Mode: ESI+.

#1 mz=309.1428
231.1501 [100.00] = C14H19N2O+ loss of CH2O4;
221.1278 [37.08] = C12H17N2O2+ loss of C3H4O3;
205.0946 [59.23];
203.1547 [43.77] = C13H19N2+;
203.1173 [42.41] = C12H15N2O+;
191.1168 [38.48] = C11H15N2O+;
179.0850 [39.62] = C14H11+;
159.0906 [46.09] = C10H11N2+;
135.0894 [50.44];
108.0435 [71.44] = C6H6NO+
Interpretation: Ion C15H21N2O5+, likely [M+H]+ of C15H20N2O5; structure open. A better scan would help confirm this. Elutes at 248 s.

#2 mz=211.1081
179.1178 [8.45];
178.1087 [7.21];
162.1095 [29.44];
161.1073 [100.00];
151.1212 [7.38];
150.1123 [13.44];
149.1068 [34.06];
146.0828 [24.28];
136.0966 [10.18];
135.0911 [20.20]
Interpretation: Ion formula probably C10H15N2O3+. Elutes at 266 s.

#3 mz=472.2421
472.2450 [31.05] = precursor;
310.2136 [26.66] = C16H28N3O3+;
293.1857 [34.96] = C16H25N2O3+;
279.1350 [24.21] = C14H19N2O4+;
222.1156 [100.00] = C15H14N2+•;
220.0961 [67.48] = C12H14NO3+;
215.1040 [27.88] = C9H15N2O4+;
163.0400 [29.10] = C9H7O3+;
140.0381 [24.45];
127.0371 [34.96] = C4H5N3O2+•
Interpretation: Ion C25H34N3O6+, likely [M+H]+ of C25H33N3O6; structure open. A better scan would help confirm this. Elutes at 260 s.
Possible structures for C25H33N3O6 [M+H]+ (probability): 0.46 O=C(C=Cc1ccc(O)c(O)c1)NCCCCNCCCNC(=O)CCc1ccc(O)c(O)c1; 0.54 not listed

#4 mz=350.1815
350.1811 [47.46] = precursor;
292.1351 [18.85];
291.1344 [100.00] = C15H19N2O4+ loss of CH5N3;
290.1494 [33.57] = C15H20N3O3+ loss of CH4N2O;
245.1274 [26.83] = C14H17N2O2+;
230.0914 [20.50] = C12H12N3O2+;
177.1016 [23.52] = C10H13N2O+;
160.0766 [45.80] = C10H10NO+;
132.0797 [29.71] = C9H10N+;
98.0586 [28.05]
Interpretation: Ion C16H24N5O4+, likely [M+H]+ of C16H23N5O4; structure open. A better scan would help confirm this. Elutes at 247 s.

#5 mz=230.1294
230.1287 [100.00] = precursor;
214.1052 [10.50];
213.1018 [68.70] = C13H13N2O+ loss of NH3;
196.0747 [16.09];
188.1041 [10.79];
188.0818 [11.92] = C10H10N3O+ loss of C3H6;
160.0756 [12.46] = C10H10NO+ loss of C3H6N2;
159.0692 [9.91];
135.0909 [11.47] = C8H11N2+ loss of C5H5NO;
107.0480 [21.48]
Interpretation: Ion C13H16N3O+, likely [M+H]+ of C13H15N3O; structure open. A better scan would help confirm this. Elutes at 253 s.

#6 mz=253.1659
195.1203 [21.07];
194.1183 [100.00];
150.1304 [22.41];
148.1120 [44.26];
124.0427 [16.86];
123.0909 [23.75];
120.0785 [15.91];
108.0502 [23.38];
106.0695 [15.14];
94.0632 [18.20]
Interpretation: Low-mass fragments fit 148.1120 C10H14N+. Elutes at 276 s.

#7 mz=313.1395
278.1024 [27.73] = C14H16NO5+ loss of H2O + NH3;
260.0910 [43.90] = C14H14NO4+ loss of 2 H2O + NH3;
250.1061 [27.20] = C13H16NO4+ loss of CH5NO2;
236.0913 [100.00] = C12H14NO4+ loss of C2H7NO2;
235.1082 [20.58] = C12H15N2O3+ loss of C2H6O3;
223.1053 [17.49];
210.1138 [21.56] = C11H16NO3+;
208.0969 [95.90] = C11H14NO3+;
180.1019 [21.51] = C10H14NO2+;
164.1066 [36.65] = C10H14NO+
Interpretation: Ion C14H21N2O6+, likely [M+H]+ of C14H20N2O6; structure open. Elutes at 250 s.

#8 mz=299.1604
245.1256 [30.37];
235.1442 [46.80] = C13H19N2O2+ loss of CH2O2 + H2O;
217.1318 [100.00] = C13H17N2O+ loss of CH6O4;
205.1350 [28.08] = C12H17N2O+ loss of C2H6O4;
191.1187 [44.07] = C11H15N2O+;
175.1222 [78.52] = C11H15N2+;
163.1222 [27.39] = C10H15N2+;
162.1156 [27.64] = C10H14N2+•;
159.0921 [41.77] = C10H11N2+;
105.0703 [60.25] = C8H9+
Interpretation: Ion C14H23N2O5+, likely [M+H]+ of C14H22N2O5; structure open. Elutes at 250 s.
Possible structures for C14H22N2O5 [M+H]+ (probability): 0.11 CCCc1cccc(NCC(=O)C(O)C(O)C(O)CO)n1 (in silico); 0.03 Cc1cc(N)c(NCC(=O)C(O)C(O)C(O)CO)cc1C (in silico); 0.86 not listed

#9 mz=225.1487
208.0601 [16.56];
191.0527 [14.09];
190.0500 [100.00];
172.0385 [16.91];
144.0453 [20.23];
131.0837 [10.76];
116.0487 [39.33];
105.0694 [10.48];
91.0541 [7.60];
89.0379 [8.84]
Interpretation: Ion formula probably C13H21O3+. This spectrum alone may not be enough to confirm it. Some main peaks are unassigned, so the spectrum may be mixed. Elutes at 254 s.

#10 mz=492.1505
490.2267 [11.43];
342.1418 [9.30];
258.0766 [12.45] = C14H12NO4+;
208.0704 [18.31];
207.0647 [100.00] = C11H11O4+;
180.0732 [11.90];
175.0387 [78.61] = C10H7O3+;
153.0520 [9.85];
147.0447 [13.66] = C9H7O2+;
124.0396 [33.45] = C6H6NO2+
Interpretation: Ion formula probably C23H26NO11+. Elutes at 264 s.

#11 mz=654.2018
369.1125 [3.55];
351.1082 [6.59] = C17H19O8+;
208.0686 [13.24];
207.0652 [100.00] = C11H11O4+;
176.0396 [3.97];
175.0403 [35.38];
147.0433 [3.55];
124.0398 [5.34] = C6H6NO2+;
119.0497 [5.76] = C8H7O+;
91.0568 [4.75]
Interpretation: Ion formula probably C29H36NO16+. Elutes at 246 s.

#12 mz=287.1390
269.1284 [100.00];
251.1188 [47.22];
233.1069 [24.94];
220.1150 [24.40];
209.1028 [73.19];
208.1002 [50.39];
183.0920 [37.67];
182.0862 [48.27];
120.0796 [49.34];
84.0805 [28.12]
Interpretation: Ion C16H19N2O3+, likely [M+H]+ of C16H18N2O3; structure open. Elutes at 254 s.

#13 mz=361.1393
326.1043 [33.45] = C18H16NO5+ loss of H2O + NH3;
308.0905 [52.49] = C18H14NO4+ loss of 2 H2O + NH3;
298.1079 [31.45] = C17H16NO4+ loss of CH5NO2;
284.0921 [99.66] = C16H14NO4+ loss of C2H7NO2;
283.1050 [27.49] = C13H17NO6+•;
258.1125 [37.26] = C15H16NO3+;
256.0962 [100.00] = C15H14NO3+;
228.1033 [26.49] = C14H14NO2+;
212.1057 [60.74] = C14H14NO+;
107.0491 [37.08] = C7H7O+
Interpretation: Ion C18H21N2O6+, likely [M+H]+ of C18H20N2O6; structure open. A better scan would help confirm this. Elutes at 255 s.

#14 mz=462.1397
460.2099 [6.52];
321.0987 [11.78];
263.1522 [5.43];
178.0590 [7.43];
177.0545 [100.00] = C10H9O3+;
150.0612 [5.26];
149.0597 [10.06] = C9H9O2+;
145.0276 [35.96] = C9H5O2+;
127.0366 [6.98];
124.0396 [40.94] = C6H6NO2+
Interpretation: Ion formula probably C22H24NO10+. Elutes at 262 s.

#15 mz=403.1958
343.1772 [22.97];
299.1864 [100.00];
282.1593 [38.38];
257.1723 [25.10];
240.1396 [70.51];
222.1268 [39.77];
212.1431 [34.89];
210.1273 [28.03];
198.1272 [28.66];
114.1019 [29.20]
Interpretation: Low-mass fragments fit 114.1019 C5H12N3+. Elutes at 263 s.

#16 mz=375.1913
375.1906 [35.18] = precursor;
315.1707 [100.00] = C18H23N2O3+ loss of C2H4O2;
312.1598 [67.82] = C19H22NO3+ loss of CH5NO2;
297.1610 [30.13] = C18H21N2O2+ loss of C2H6O3;
270.1483 [28.22] = C17H20NO2+;
252.1392 [90.97] = C17H18NO+;
224.1440 [58.79] = C16H18N+;
222.1280 [39.06] = C16H16N+;
186.0908 [42.72] = C12H12NO+;
156.0804 [31.20] = C11H10N+
Interpretation: Ion formula probably C20H27N2O5+. A better scan would help confirm this. Elutes at 272 s.

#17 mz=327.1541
292.1179 [18.47] = C15H18NO5+ loss of H2O + NH3;
274.1056 [39.77] = C15H16NO4+ loss of 2 H2O + NH3;
264.1235 [26.56] = C14H18NO4+ loss of CH5NO2;
250.1067 [100.00] = C13H16NO4+ loss of C2H7NO2;
249.1226 [25.56] = C13H17N2O3+ loss of C2H6O3;
224.1288 [24.66] = C12H18NO3+;
222.1109 [89.79] = C12H16NO3+;
194.1200 [15.56];
178.1232 [34.94] = C11H16NO+;
136.0400 [19.92] = C7H6NO2+
Interpretation: Ion C15H23N2O6+, likely [M+H]+ of C15H22N2O6; structure open. Elutes at 279 s.

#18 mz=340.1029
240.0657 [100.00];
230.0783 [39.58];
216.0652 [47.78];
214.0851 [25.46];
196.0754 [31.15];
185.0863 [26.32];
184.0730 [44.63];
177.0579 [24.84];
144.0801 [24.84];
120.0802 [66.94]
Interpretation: No confident match or formula. Elutes at 263 s.

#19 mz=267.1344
221.1278 [18.29] = C12H17N2O2+ loss of CH2O2;
219.1126 [100.00] = C12H15N2O2+ loss of CH4O2;
208.1197 [16.37] = C11H16N2O2+•;
203.1182 [32.47] = C12H15N2O+ loss of CH2O2 + H2O;
195.1133 [15.08] = C10H15N2O2+ loss of C3H4O2;
175.1227 [34.33] = C11H15N2+ loss of C2H4O4;
173.1084 [22.84] = C11H13N2+ loss of C2H6O4;
161.1065 [28.44] = C10H13N2+;
149.1066 [16.05] = C9H13N2+;
135.0916 [25.07] = C8H11N2+
Interpretation: Ion C13H19N2O4+, likely [M+H]+ of C13H18N2O4; structure open. Elutes at 252 s.

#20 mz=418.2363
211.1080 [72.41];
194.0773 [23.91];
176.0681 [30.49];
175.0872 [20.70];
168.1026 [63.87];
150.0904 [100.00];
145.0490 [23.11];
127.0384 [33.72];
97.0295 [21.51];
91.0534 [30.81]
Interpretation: Low-mass fragments fit 97.0295 C5H5O2+. Elutes at 244 s.

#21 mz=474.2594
474.2593 [51.32] = precursor;
457.2341 [3.40];
293.1856 [4.45] = C16H25N2O3+;
236.1287 [8.21] = C13H18NO3+ (piece *CCCCNC(=O)CCc1ccc(O)c(O)c1);
223.1161 [14.27];
222.1131 [100.00] = C12H16NO3+ (piece *CCCNC(=O)CCc1ccc(O)c(O)c1);
165.0549 [11.60] = C9H9O3+ (piece *C(=O)CCc1ccc(O)c(O)c1);
123.0442 [8.67] = C7H7O2+ (piece *Cc1ccc(O)c(O)c1)
Interpretation: Likely Di-dihydrocaffeoyl spermidine, O=C(CCc1ccc(O)c(O)c1)NCCCCNCCCNC(=O)CCc1ccc(O)c(O)c1 (C25H35N3O6, [M+H]+). Elutes at 250 s.
Possible structures for C25H35N3O6 [M+H]+ (probability): 0.80 Di-dihydrocaffeoyl spermidine, O=C(CCc1ccc(O)c(O)c1)NCCCCNCCCNC(=O)CCc1ccc(O)c(O)c1; 0.06 NCCCCN(CCCNC(=O)CCc1ccc(O)c(O)c1)C(=O)CCc1ccc(O)c(O)c1; 0.03 NCCCNCCCCN(C(=O)CCc1ccc(O)c(O)c1)C(=O)CCc1ccc(O)c(O)c1; 0.03 NCCCN(CCCCNC(=O)CCc1ccc(O)c(O)c1)C(=O)CCc1ccc(O)c(O)c1; 0.08 not listed

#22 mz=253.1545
253.1550 [62.11] = precursor;
236.1431 [20.00];
235.1426 [70.51] = C13H19N2O2+ loss of H2O;
217.1334 [100.00] = C13H17N2O+ loss of 2 H2O;
189.1378 [89.50] = C12H17N2+ loss of CH2O2 + H2O;
176.1232 [20.00];
175.1224 [92.29] = C11H15N2+ loss of C2H6O3;
163.1227 [87.06] = C10H15N2+ loss of C3H6O3;
162.1155 [26.22] = C10H14N2+•;
159.0936 [22.95]
Interpretation: Ion C13H21N2O3+, likely [M+H]+ of C13H20N2O3; structure open. Elutes at 258 s.

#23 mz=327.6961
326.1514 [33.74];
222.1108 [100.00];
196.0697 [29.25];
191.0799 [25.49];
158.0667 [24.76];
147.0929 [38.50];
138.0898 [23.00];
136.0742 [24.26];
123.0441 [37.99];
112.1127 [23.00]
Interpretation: Low-mass fragments fit 112.1127 C7H14N+. Elutes at 251 s.

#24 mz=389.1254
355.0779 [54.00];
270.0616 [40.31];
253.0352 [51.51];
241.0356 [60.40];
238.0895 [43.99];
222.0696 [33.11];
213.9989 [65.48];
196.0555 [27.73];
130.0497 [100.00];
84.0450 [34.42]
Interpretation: Low-mass fragments fit 130.0497 C5H8NO3+, 84.0450 C4H6NO+. Elutes at 271 s.

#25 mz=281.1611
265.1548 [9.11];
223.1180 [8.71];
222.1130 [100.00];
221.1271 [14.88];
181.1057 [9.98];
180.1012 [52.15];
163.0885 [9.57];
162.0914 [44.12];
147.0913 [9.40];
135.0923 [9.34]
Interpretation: Low-mass fragments fit 147.0913 C9H11N2+. Ranked ion formulas (unconfirmed): C13H21N4O3+ 0.26. Elutes at 248 s.

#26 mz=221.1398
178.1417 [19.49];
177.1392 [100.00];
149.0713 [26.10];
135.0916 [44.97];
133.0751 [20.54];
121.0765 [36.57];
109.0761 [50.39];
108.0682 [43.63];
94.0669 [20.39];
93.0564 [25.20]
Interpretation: Low-mass fragments fit 109.0761 C6H9N2+. Ranked ion formulas (unconfirmed): C11H17N4O+ 0.15. Elutes at 264 s.

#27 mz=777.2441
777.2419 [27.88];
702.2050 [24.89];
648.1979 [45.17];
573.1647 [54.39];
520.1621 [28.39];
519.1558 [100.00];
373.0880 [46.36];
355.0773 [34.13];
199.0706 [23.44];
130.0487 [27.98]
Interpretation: Neutral losses: C5H7NO3 to 648.1979. Elutes at 271 s.

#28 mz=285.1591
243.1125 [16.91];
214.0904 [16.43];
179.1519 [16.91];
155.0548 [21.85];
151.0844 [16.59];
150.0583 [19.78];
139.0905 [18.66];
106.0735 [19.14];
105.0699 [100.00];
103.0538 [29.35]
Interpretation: Ion C17H21N2O2+, likely [M+H]+ of C17H20N2O2; structure open. Some main peaks are unassigned, so the spectrum may be mixed. Elutes at 260 s.

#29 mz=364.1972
364.1981 [40.94] = precursor;
305.1473 [100.00];
287.1336 [24.13];
259.1403 [61.87] = C10H19N4O4+;
227.1097 [25.44];
205.0929 [25.22] = C6H13N4O4+;
203.1194 [25.22];
201.1024 [29.74] = C12H13N2O+;
188.0708 [50.20] = C11H10NO2+;
163.0477 [32.10] = C6H5N5O+•
Interpretation: Ion C17H26N5O4+, likely [M+H]+ of C17H25N5O4; structure open. A better scan would help confirm this. Elutes at 274 s.

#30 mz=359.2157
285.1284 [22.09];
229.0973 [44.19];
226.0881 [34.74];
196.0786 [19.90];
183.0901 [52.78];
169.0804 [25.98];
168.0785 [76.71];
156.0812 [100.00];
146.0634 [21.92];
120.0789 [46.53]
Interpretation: Low-mass fragments fit 156.0812 C11H10N+. Elutes at 265 s.

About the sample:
Organism or sample type: Solanum tuberosum
MS platform: maXis Impact
Study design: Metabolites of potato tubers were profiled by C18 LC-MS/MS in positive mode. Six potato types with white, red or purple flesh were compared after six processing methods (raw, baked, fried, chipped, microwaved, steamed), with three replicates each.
This injection: treatment: Chips; flesh color: White; strain: Atlantic; method: C18 reversed-phase, positive polarity, maXis Impact; material: potato tuber
Title: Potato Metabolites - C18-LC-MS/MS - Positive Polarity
